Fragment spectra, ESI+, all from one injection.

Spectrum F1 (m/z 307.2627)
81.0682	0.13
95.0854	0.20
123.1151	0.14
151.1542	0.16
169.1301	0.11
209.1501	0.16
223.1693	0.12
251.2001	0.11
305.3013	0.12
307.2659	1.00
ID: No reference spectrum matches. No formula scored well. Mass differences fit C4H8 to 251.2001. Low-mass fragments fit 95.0854 C7H11+. Retention time: 7.5 min.

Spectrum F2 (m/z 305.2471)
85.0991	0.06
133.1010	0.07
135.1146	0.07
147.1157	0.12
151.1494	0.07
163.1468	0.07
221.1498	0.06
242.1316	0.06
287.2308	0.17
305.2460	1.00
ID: The ion is C20H33O2+. Retention time: 6.9 min.

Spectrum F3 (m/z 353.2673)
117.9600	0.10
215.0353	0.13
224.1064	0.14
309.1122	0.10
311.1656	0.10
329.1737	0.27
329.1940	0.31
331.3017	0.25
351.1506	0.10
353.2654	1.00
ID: Ion formula probably C21H37O4+. This scan alone may not settle the call. Some main peaks are unassigned, so the spectrum may be mixed. Retention time: 6.7 min.

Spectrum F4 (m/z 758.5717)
125.0011	0.05
146.9855	0.04
184.0722	1.00 <C5H15NO4P+>
185.0780	0.08
186.0787	0.03
264.2721	0.02
403.1608	0.02
577.5138	0.02
756.5386	0.03
758.5702	0.33 <C42H81NO8P+ precursor>
ID: Tentatively the lipid PC 34:2 (C42H80NO8P, [M+H]+). (p = 0.52). Retention time: 7.0 min.

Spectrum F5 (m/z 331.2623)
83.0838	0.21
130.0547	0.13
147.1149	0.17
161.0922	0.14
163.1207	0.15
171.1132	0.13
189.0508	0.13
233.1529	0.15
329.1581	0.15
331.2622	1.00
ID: The ion is C22H35O2+. Some main peaks are unassigned, so the spectrum may be mixed. Retention time: 7.6 min.

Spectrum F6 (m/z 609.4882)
81.0681	0.13
181.1249	0.14
205.1897	0.14
207.1338	0.15
221.1521	0.15 <C14H21O2+>
235.1738	0.13
287.2356	0.14 <C20H31O+>
305.2484	1.00 <C20H33O2+>
306.2495	0.30
609.4850	0.50 <C40H65O4+ precursor>
ID: Ion formula probably C40H65O4+. (p = 0.55). Retention time: 7.0 min.

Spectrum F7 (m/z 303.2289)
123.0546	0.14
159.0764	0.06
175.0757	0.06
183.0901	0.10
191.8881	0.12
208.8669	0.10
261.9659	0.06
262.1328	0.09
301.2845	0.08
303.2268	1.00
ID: Ion formula probably C18H32NaO2+. This scan alone may not settle the call. Retention time: 7.1 min.

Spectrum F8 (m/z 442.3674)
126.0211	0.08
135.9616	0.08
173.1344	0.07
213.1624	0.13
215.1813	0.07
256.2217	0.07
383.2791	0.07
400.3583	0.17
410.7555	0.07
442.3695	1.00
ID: Ion formula probably C29H48NO2+. Retention time: 7.5 min.

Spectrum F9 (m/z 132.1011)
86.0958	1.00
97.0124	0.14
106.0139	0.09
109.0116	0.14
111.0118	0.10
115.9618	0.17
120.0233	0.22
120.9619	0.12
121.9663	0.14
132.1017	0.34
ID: C6H14NO2+; most likely C6H13NO2 as [M+H]+. No structure assigned. Retention time: 7.8 min.

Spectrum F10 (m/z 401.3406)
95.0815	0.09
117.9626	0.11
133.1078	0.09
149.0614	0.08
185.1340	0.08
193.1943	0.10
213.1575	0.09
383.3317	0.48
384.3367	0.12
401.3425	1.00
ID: The ion is C27H45O2+. Retention time: 8.1 min.

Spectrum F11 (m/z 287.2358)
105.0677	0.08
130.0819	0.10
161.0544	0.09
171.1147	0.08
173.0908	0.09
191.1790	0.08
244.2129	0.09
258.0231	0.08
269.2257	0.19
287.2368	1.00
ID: C20H31O+; most likely C20H30O as [M+H]+. No structure assigned. Retention time: 7.0 min.

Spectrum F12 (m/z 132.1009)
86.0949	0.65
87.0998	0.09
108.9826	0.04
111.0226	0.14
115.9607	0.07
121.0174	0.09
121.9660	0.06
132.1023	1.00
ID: The ion is C6H14NO2+. This scan alone may not settle the call. Retention time: 7.7 min.

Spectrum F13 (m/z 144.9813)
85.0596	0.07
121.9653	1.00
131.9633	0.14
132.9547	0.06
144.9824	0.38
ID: C2H7ClO3P+; most likely C2H6ClO3P as [M+H]+. No structure assigned. Some main peaks are unassigned, so the spectrum may be mixed. Retention time: 8.3 min.

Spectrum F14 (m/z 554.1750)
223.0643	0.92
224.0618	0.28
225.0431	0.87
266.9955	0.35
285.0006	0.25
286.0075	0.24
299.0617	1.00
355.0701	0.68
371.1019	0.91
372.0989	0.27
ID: Likely siloxane background ion. This scan alone may not settle the call. (p = 0.93). Retention time: 8.0 min.

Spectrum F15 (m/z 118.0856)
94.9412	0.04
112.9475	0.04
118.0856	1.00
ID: Ion formula probably C5H12NO2+. This scan alone may not settle the call. Retention time: 6.9 min.

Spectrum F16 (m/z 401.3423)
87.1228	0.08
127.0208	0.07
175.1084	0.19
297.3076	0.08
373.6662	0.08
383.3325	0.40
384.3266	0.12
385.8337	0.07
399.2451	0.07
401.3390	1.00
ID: Ion formula probably C27H45O2+. Retention time: 8.1 min.

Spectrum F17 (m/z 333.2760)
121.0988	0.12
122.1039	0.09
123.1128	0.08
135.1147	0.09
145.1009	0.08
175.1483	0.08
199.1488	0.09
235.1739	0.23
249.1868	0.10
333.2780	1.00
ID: Ion formula probably C22H37O2+. This scan alone may not settle the call. Retention time: 7.9 min.

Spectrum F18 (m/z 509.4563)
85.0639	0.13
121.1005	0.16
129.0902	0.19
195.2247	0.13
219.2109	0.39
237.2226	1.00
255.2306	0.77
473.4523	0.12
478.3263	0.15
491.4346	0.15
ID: Ion formula probably C32H61O4+. Retention time: 6.7 min.

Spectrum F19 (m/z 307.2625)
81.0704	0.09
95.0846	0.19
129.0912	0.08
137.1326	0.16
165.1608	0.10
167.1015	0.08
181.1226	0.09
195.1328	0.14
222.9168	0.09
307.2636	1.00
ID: The ion is C20H35O2+. Retention time: 7.5 min.

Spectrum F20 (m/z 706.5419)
98.9867	0.02
124.9972	0.03
125.0104	0.02
166.0626	0.02
184.0731	1.00 <C5H15NO4P+>
185.0743	0.05
359.2198	0.02
439.6716	0.02
703.5280	0.02
706.5381	0.48 <C38H77NO8P+ precursor>
ID: C38H77NO8P+; most likely C38H76NO8P as [M+H]+. No structure assigned. This scan alone may not settle the call. (p = 0.77). Retention time: 8.3 min.

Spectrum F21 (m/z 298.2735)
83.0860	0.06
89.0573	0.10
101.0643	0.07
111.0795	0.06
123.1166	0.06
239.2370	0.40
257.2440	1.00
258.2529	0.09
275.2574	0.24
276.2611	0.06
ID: The ion is C18H36NO2+. This scan alone may not settle the call. Some main peaks are unassigned, so the spectrum may be mixed. Retention time: 7.7 min.

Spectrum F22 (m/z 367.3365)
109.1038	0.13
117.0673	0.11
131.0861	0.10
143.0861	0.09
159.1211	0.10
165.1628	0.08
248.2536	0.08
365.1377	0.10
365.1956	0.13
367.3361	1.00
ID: Ion formula probably C27H43+. This scan alone may not settle the call. Retention time: 8.3 min.

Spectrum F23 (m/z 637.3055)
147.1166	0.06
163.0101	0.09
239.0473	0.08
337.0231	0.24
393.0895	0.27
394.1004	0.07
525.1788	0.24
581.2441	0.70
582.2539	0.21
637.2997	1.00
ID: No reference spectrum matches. No formula scored well. Mass differences fit C4H8 to 581.2441. Low-mass fragments fit 147.1166 C11H15+. Retention time: 7.7 min.

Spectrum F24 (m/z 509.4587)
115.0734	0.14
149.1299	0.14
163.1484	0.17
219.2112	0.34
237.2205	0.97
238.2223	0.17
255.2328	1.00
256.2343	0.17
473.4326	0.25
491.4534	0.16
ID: The ion is C32H61O4+. This scan alone may not settle the call. Retention time: 6.7 min.

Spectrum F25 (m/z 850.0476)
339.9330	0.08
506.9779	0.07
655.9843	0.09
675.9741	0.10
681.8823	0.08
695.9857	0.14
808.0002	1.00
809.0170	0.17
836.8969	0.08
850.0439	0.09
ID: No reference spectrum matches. No formula scored well. Mass differences fit C3H6 to 808.0002. Retention time: 7.8 min.

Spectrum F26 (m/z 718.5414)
124.9987	0.12 <C2H6O4P+>
145.8226	0.09
184.0755	1.00 <C12H10NO+>
185.0778	0.15
186.0736	0.11
274.0903	0.20
308.3037	0.11
577.5199	0.90 <C37H69O4+>
578.5198	0.61
718.5339	0.28 <C39H77NO8P+ precursor>
ID: Ion formula probably C39H77NO8P+. Class: Glycerophospholipids. (p = 0.89). Retention time: 8.5 min.

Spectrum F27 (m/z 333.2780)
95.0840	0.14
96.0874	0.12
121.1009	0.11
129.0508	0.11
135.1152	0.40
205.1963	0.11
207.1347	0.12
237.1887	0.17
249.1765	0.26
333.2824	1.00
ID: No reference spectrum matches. No formula scored well. Low-mass fragments fit 121.1009 C9H13+. Retention time: 7.9 min.

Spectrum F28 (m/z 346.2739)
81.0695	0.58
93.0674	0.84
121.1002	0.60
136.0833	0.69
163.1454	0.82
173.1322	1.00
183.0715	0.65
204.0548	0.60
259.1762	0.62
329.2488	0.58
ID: Ion formula probably C22H36NO2+. Some main peaks are unassigned, so the spectrum may be mixed. Retention time: 6.8 min.

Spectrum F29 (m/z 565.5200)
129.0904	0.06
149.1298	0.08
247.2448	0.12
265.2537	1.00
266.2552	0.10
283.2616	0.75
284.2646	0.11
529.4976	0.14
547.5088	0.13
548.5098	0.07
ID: The ion is C36H69O4+. This scan alone may not settle the call. Retention time: 8.0 min.

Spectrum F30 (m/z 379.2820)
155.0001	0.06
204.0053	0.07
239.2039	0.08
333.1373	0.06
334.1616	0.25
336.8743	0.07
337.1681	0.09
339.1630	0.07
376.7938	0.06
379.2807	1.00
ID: The ion is C21H40NaO4+. This ion alone may not settle the call. Retention time: 7.1 min.

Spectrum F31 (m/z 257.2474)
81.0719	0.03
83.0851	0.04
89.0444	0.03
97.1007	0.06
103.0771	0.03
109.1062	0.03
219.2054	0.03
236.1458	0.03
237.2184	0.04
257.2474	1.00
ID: The ion is C16H33O2+. May be an in-source fragment. Retention time: 7.7 min.

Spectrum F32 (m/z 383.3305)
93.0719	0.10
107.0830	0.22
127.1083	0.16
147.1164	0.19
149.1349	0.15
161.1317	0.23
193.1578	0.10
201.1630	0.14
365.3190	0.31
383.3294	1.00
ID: The ion is C27H43O+. Retention time: 7.5 min.

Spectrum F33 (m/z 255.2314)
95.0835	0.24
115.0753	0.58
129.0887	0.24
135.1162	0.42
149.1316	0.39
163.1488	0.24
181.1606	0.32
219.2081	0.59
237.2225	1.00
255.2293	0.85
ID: The ion is C16H31O2+. This scan alone may not settle the call. Retention time: 6.7 min.

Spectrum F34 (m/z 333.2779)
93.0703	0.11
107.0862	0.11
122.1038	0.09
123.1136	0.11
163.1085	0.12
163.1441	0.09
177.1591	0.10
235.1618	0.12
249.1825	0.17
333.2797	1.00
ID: Ion formula probably C22H37O2+. Retention time: 8.0 min.

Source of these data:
Sample origin: Mus musculus
Mass spectrometer: maXis
Preparation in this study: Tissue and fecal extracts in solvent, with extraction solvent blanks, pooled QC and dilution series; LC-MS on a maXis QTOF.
Data set: CalTech murine model autism study
